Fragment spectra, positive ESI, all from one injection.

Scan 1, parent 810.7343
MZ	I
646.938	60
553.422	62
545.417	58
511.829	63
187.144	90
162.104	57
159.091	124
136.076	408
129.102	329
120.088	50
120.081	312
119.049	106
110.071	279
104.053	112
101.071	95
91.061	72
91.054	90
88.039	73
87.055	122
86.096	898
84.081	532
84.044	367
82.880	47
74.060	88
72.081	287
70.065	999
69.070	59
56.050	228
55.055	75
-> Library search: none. No formula scored well. Low-mass fragments fit 159.091 C10H11N2+, 136.076 C8H10NO+, 110.071 C5H8N3+, 101.071 C4H9N2O+, 91.054 C7H7+, 88.039 C3H6NO2+, 87.055 C3H7N2O+, 86.096 C5H12N+, 84.081 C5H10N+, 84.044 C4H6NO+, 74.060 C3H8NO+, 72.081 C4H10N+, 70.065 C4H8N+, 69.070 C5H9+, 56.050 C3H6N+, 55.055 C4H7+. Retention 408 s.

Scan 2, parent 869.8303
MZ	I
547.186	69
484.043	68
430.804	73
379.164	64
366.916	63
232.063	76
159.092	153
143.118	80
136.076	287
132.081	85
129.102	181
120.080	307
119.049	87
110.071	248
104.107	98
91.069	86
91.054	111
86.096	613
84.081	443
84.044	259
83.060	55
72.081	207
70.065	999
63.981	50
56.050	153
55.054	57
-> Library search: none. No formula scored well. Low-mass fragments fit 159.092 C10H11N2+, 143.118 C7H15N2O+, 136.076 C8H10NO+, 132.081 C9H10N+, 110.071 C5H8N3+, 104.107 C5H14NO+, 91.054 C7H7+, 86.096 C5H12N+, 84.081 C5H10N+, 84.044 C4H6NO+, 83.060 C4H7N2+, 72.081 C4H10N+, 70.065 C4H8N+, 56.050 C3H6N+, 55.054 C4H7+. Retention 420 s.

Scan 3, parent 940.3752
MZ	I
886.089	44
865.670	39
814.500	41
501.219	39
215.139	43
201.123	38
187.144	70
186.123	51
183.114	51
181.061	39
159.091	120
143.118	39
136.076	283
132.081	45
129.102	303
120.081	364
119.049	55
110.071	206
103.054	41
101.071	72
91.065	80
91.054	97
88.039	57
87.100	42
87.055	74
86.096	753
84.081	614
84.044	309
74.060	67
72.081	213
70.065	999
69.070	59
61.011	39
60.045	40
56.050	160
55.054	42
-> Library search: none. No formula scored well. Low-mass fragments fit 159.091 C10H11N2+, 136.076 C8H10NO+, 110.071 C5H8N3+, 101.071 C4H9N2O+, 91.054 C7H7+, 88.039 C3H6NO2+, 87.055 C3H7N2O+, 86.096 C5H12N+, 84.081 C5H10N+, 84.044 C4H6NO+, 74.060 C3H8NO+, 72.081 C4H10N+, 70.065 C4H8N+, 69.070 C5H9+, 56.050 C3H6N+. Retention 421 s.

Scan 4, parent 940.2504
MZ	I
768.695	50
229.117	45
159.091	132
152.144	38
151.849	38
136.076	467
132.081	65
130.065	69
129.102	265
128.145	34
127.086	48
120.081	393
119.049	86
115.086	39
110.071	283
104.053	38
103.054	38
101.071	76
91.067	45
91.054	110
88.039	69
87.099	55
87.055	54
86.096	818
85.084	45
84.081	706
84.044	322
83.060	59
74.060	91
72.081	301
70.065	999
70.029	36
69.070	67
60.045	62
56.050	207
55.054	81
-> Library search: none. No formula scored well. Low-mass fragments fit 159.091 C10H11N2+, 136.076 C8H10NO+, 132.081 C9H10N+, 130.065 C9H8N+, 110.071 C5H8N3+, 101.071 C4H9N2O+, 91.054 C7H7+, 88.039 C3H6NO2+, 87.055 C3H7N2O+, 86.096 C5H12N+, 84.081 C5H10N+, 84.044 C4H6NO+, 83.060 C4H7N2+, 74.060 C3H8NO+, 72.081 C4H10N+, 70.065 C4H8N+, 69.070 C5H9+, 60.045 C2H6NO+, 56.050 C3H6N+, 55.054 C4H7+. Retention 422 s.

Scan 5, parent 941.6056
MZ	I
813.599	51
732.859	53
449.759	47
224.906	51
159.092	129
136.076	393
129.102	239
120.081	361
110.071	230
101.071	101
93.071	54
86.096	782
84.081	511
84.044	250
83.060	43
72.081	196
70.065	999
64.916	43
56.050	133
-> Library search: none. No formula scored well. Low-mass fragments fit 159.092 C10H11N2+, 136.076 C8H10NO+, 110.071 C5H8N3+, 101.071 C4H9N2O+, 86.096 C5H12N+, 84.081 C5H10N+, 84.044 C4H6NO+, 72.081 C4H10N+, 70.065 C4H8N+, 56.050 C3H6N+. Retention 428 s.

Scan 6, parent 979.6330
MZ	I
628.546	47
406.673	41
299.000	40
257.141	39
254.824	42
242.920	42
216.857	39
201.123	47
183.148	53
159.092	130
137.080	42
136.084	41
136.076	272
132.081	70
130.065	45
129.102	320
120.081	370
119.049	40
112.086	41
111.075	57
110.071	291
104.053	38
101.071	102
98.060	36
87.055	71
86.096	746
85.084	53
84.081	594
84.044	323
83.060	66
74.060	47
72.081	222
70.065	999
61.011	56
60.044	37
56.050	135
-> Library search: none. No formula scored well. Low-mass fragments fit 159.092 C10H11N2+, 136.076 C8H10NO+, 132.081 C9H10N+, 110.071 C5H8N3+, 101.071 C4H9N2O+, 87.055 C3H7N2O+, 86.096 C5H12N+, 84.081 C5H10N+, 84.044 C4H6NO+, 83.060 C4H7N2+, 72.081 C4H10N+, 70.065 C4H8N+, 56.050 C3H6N+. Retention 429 s.

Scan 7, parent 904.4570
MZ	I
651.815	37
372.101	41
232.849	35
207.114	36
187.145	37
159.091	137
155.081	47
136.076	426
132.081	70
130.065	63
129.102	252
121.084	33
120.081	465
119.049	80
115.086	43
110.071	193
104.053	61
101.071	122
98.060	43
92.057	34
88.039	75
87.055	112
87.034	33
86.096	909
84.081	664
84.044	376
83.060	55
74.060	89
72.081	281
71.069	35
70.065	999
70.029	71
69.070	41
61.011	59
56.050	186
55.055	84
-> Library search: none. No formula scored well. Low-mass fragments fit 159.091 C10H11N2+, 136.076 C8H10NO+, 132.081 C9H10N+, 130.065 C9H8N+, 110.071 C5H8N3+, 101.071 C4H9N2O+, 88.039 C3H6NO2+, 87.055 C3H7N2O+, 86.096 C5H12N+, 84.081 C5H10N+, 84.044 C4H6NO+, 83.060 C4H7N2+, 74.060 C3H8NO+, 72.081 C4H10N+, 70.065 C4H8N+, 70.029 C3H4NO+, 56.050 C3H6N+, 55.055 C4H7+. Retention 430 s.

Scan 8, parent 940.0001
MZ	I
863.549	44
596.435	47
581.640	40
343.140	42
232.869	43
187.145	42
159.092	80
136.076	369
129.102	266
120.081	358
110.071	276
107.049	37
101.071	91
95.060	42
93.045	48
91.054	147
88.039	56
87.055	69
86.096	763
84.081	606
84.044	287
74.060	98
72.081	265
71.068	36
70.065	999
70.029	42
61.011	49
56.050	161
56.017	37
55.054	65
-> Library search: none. No formula scored well. Low-mass fragments fit 159.092 C10H11N2+, 136.076 C8H10NO+, 110.071 C5H8N3+, 101.071 C4H9N2O+, 91.054 C7H7+, 88.039 C3H6NO2+, 87.055 C3H7N2O+, 86.096 C5H12N+, 84.081 C5H10N+, 84.044 C4H6NO+, 74.060 C3H8NO+, 72.081 C4H10N+, 70.065 C4H8N+, 56.050 C3H6N+, 55.054 C4H7+. Retention 435 s.

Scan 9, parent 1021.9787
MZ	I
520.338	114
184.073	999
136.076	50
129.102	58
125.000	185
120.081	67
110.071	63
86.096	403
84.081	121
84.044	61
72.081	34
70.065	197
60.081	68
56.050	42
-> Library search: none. No formula scored well. Low-mass fragments fit 136.076 C8H10NO+, 110.071 C5H8N3+, 86.096 C5H12N+, 84.081 C5H10N+, 84.044 C4H6NO+, 70.065 C4H8N+, 60.081 C3H10N+. Retention 435 s.

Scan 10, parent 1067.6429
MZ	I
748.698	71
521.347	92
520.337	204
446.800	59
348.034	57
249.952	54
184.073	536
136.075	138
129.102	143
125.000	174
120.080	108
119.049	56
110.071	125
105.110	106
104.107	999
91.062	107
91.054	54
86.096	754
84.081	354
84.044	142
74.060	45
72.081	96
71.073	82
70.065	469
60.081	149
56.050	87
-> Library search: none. No formula scored well. Low-mass fragments fit 136.075 C8H10NO+, 110.071 C5H8N3+, 104.107 C5H14NO+, 91.054 C7H7+, 86.096 C5H12N+, 84.081 C5H10N+, 84.044 C4H6NO+, 72.081 C4H10N+, 70.065 C4H8N+, 60.081 C3H10N+, 56.050 C3H6N+. Retention 442 s.

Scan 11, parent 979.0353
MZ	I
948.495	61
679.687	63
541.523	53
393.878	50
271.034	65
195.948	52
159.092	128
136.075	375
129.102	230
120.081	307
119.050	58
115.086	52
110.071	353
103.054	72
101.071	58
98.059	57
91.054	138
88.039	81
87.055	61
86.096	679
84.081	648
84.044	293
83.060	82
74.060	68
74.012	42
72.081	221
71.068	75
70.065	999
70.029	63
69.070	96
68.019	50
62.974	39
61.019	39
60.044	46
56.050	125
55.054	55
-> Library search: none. No formula scored well. Low-mass fragments fit 159.092 C10H11N2+, 136.075 C8H10NO+, 115.086 C5H11N2O+, 110.071 C5H8N3+, 103.054 C8H7+, 101.071 C4H9N2O+, 91.054 C7H7+, 88.039 C3H6NO2+, 87.055 C3H7N2O+, 86.096 C5H12N+, 84.081 C5H10N+, 84.044 C4H6NO+, 83.060 C4H7N2+, 74.060 C3H8NO+, 72.081 C4H10N+, 70.065 C4H8N+, 70.029 C3H4NO+, 69.070 C5H9+, 56.050 C3H6N+, 55.054 C4H7+. Retention 443 s.

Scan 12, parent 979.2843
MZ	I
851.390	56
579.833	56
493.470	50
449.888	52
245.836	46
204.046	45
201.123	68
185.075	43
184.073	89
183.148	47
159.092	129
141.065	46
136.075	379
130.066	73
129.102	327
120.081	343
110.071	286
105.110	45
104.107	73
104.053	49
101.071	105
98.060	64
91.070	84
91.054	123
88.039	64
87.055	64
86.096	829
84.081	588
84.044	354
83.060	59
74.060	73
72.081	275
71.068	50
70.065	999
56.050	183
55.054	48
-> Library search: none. No formula scored well. Low-mass fragments fit 159.092 C10H11N2+, 136.075 C8H10NO+, 130.066 C9H8N+, 110.071 C5H8N3+, 104.107 C5H14NO+, 101.071 C4H9N2O+, 98.060 C5H8NO+, 91.054 C7H7+, 88.039 C3H6NO2+, 87.055 C3H7N2O+, 86.096 C5H12N+, 84.081 C5H10N+, 84.044 C4H6NO+, 83.060 C4H7N2+, 74.060 C3H8NO+, 72.081 C4H10N+, 70.065 C4H8N+, 56.050 C3H6N+. Retention 456 s.

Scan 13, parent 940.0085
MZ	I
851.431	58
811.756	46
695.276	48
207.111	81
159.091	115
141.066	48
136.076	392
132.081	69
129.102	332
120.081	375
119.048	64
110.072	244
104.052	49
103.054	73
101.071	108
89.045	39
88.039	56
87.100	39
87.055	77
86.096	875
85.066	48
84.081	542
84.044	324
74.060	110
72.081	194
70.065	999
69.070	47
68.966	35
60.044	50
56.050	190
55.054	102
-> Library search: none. No formula scored well. Low-mass fragments fit 159.091 C10H11N2+, 136.076 C8H10NO+, 132.081 C9H10N+, 103.054 C8H7+, 101.071 C4H9N2O+, 88.039 C3H6NO2+, 87.055 C3H7N2O+, 86.096 C5H12N+, 84.081 C5H10N+, 84.044 C4H6NO+, 74.060 C3H8NO+, 72.081 C4H10N+, 70.065 C4H8N+, 60.044 C2H6NO+, 56.050 C3H6N+, 55.054 C4H7+. Retention 465 s.

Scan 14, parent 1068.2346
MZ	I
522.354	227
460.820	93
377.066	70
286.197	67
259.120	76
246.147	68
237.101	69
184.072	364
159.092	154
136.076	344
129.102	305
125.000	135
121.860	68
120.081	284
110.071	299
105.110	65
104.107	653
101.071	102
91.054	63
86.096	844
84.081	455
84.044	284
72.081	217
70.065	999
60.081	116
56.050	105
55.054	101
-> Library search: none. No formula scored well. Low-mass fragments fit 159.092 C10H11N2+, 136.076 C8H10NO+, 110.071 C5H8N3+, 104.107 C5H14NO+, 101.071 C4H9N2O+, 91.054 C7H7+, 86.096 C5H12N+, 84.081 C5H10N+, 84.044 C4H6NO+, 72.081 C4H10N+, 70.065 C4H8N+, 60.081 C3H10N+, 56.050 C3H6N+, 55.054 C4H7+. Retention 465 s.

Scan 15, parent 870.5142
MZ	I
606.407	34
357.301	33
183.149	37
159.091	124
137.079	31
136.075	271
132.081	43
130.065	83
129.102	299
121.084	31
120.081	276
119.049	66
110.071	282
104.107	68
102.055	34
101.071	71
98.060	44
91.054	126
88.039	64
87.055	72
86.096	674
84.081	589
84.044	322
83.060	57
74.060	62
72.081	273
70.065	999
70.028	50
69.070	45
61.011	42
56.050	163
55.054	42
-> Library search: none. No formula scored well. Low-mass fragments fit 159.091 C10H11N2+, 136.075 C8H10NO+, 130.065 C9H8N+, 110.071 C5H8N3+, 104.107 C5H14NO+, 101.071 C4H9N2O+, 91.054 C7H7+, 88.039 C3H6NO2+, 87.055 C3H7N2O+, 86.096 C5H12N+, 84.081 C5H10N+, 84.044 C4H6NO+, 83.060 C4H7N2+, 74.060 C3H8NO+, 72.081 C4H10N+, 70.065 C4H8N+, 56.050 C3H6N+. Retention 466 s.

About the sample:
Sample origin: Mus musculus
Mass spectrometer: Q Exactive
Extract: 70% methanol
Material: liver
Genotype: Baat knockout
Title: BAAT knockout mouse metabolome
